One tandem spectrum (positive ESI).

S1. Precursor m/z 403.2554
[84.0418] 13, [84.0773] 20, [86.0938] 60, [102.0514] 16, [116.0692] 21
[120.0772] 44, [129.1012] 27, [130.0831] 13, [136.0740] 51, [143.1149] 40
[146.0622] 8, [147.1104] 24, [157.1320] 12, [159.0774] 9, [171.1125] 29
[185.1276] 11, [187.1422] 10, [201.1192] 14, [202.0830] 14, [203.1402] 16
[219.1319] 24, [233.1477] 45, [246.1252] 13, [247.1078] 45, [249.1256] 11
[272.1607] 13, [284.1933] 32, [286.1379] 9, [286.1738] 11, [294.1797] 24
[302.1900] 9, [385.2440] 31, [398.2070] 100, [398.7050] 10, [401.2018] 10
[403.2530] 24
Ion formula probably C18H35N4O6+. Another ion of the same compound would help confirm this. Observed at 2.5 min.

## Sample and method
Species: Mus musculus
MS platform: maXis
Time: 11 months
Strain: C57Bl/6
Treatment: high-fat diet
Extract: ethanol-water (9:1)
Genotype: Iga knockout
Method: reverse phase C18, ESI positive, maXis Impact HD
Material: feces
Health: NASH, HCC, no IgA
Antibiotics: none
Title: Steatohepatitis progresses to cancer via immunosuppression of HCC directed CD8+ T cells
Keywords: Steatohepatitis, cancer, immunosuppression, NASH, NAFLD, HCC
